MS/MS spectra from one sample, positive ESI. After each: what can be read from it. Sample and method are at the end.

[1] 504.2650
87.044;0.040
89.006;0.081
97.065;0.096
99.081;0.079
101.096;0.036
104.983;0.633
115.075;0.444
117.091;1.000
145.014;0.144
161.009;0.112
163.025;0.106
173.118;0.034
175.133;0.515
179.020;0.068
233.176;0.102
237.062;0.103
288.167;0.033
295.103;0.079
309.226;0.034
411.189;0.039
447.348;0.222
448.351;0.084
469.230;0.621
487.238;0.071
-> Small ions: 117.091 C6H13O2+, 115.075 C6H11O2+, 99.081 C6H11O+, 97.065 C6H9O+. Formula: undetermined. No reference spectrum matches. Retention time: 490 s.

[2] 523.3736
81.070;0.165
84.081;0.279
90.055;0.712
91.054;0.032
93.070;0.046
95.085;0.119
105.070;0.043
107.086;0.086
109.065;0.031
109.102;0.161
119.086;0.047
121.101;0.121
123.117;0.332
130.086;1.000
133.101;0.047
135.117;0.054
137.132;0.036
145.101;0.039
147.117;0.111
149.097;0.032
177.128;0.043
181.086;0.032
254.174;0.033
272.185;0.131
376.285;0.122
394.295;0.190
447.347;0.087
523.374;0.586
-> Small ions: 147.117 C11H15+, 135.117 C10H15+, 130.086 C6H12NO2+, 123.117 C9H15+, 121.101 C9H13+, 109.102 C8H13+, 107.086 C8H11+, 95.085 C7H11+, 90.055 C3H8NO2+, 84.081 C5H10N+, 81.070 C6H9+. Often a marker: 84.081 (lysine or pipecolate immonium); isomers are possible. Formula: undetermined. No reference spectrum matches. Retention time: 492 s.

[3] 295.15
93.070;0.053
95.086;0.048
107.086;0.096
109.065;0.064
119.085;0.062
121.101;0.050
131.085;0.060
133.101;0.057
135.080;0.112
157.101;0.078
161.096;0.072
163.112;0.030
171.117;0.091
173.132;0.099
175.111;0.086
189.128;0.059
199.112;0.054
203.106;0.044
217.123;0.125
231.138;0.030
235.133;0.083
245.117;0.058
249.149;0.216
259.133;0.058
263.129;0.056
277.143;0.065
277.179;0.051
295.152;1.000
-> Small ions: 171.117 C13H15+, 157.101 C12H13+, 133.101 C10H13+, 131.085 C10H11+, 121.101 C9H13+, 119.085 C9H11+, 109.065 C7H9O+, 107.086 C8H11+, 95.086 C7H11+, 93.070 C7H9+. Formula: undetermined. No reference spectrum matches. Retention time: 495 s.

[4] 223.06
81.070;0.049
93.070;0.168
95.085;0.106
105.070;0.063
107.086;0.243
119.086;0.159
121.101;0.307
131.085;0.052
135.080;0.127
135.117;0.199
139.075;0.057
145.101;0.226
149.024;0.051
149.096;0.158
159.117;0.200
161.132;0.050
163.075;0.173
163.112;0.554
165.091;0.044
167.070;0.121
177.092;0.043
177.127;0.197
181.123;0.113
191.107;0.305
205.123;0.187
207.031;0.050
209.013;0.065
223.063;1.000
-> Small ions: 135.080 C9H11O+, 119.086 C9H11+, 105.070 C8H9+, 93.070 C7H9+, 81.070 C6H9+. Formula: undetermined. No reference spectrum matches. Retention time: 496 s.

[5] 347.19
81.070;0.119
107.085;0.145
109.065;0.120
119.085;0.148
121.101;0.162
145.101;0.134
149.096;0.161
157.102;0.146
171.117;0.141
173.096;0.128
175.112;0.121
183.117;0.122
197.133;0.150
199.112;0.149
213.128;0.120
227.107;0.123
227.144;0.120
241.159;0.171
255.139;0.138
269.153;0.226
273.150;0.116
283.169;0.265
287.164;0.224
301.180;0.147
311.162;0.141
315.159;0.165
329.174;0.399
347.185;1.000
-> Small ions: 171.117 C13H15+, 157.102 C12H13+, 149.096 C10H13O+, 145.101 C11H13+, 121.101 C9H13+, 119.085 C9H11+, 109.065 C7H9O+, 107.085 C8H11+, 81.070 C6H9+. Formula: undetermined. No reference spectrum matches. Retention time: 500 s.

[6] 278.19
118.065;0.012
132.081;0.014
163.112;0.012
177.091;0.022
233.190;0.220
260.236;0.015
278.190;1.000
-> Small ions: 132.081 C9H10N+, 118.065 C8H8N+. Formula: undetermined. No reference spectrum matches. Retention time: 500 s.

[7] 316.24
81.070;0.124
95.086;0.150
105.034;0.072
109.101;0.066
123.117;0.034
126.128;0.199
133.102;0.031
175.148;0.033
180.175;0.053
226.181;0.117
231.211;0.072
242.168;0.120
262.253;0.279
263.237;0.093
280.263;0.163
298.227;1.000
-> Small ions: 126.128 C8H16N+, 109.101 C8H13+, 95.086 C7H11+, 81.070 C6H9+. Formula: undetermined. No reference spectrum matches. Retention time: 501 s.

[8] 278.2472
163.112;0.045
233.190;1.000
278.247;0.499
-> Formula: undetermined. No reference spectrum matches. Retention time: 502 s.

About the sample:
Source given for the study: environmental samples
Acquired on: Q Exactive
Preparation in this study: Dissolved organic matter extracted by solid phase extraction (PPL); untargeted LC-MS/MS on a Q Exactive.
Extract: solid phase extraction PPL
Material: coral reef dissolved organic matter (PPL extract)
Setting: coral reef incubation experiment
Dataset: Coral reef DOM - REACTOME Hawaii 2017
